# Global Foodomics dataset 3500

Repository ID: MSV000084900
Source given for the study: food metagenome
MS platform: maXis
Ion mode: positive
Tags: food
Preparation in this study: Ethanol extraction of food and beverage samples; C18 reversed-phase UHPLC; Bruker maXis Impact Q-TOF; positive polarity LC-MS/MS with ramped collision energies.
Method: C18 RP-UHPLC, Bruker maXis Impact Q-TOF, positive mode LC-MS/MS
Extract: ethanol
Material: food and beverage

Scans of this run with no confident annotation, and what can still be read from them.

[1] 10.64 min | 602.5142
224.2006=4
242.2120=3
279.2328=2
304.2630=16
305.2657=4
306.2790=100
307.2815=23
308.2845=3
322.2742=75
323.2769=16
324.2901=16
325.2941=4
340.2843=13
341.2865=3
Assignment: Likely the lipid Cer 36:2;O3 (C36H69NO4, [M+Na]+). Another ion of the same compound would help confirm this.
Assigned peaks: 304.2630: C20H34NO+ | 306.2790: C20H36NO+ | 322.2742: C20H36NO2+ | 324.2901: C20H38NO2+ | 340.2843: C20H38NO3+

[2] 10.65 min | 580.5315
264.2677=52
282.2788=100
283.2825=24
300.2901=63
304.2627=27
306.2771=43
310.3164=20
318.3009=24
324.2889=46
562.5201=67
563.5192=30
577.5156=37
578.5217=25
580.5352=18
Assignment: Likely formula C36H69NO4 ([M+H]+, ion C36H70NO4+).
Assigned peaks: 264.2677: C18H34N+ | 282.2788: C18H36NO+ | 300.2901: C18H38NO2+ | 304.2627: C20H34NO+ | 318.3009: C18H40NO3+ | 324.2889: C20H38NO2+ | 562.5201: C36H68NO3+ loss of H2O | 580.5352: C36H70NO4+ (precursor)

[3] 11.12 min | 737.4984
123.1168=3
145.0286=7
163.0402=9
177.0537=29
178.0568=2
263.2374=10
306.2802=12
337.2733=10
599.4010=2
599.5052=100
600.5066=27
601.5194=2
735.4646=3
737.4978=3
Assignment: The ion is C45H69O8+. This scan alone may not settle the call.
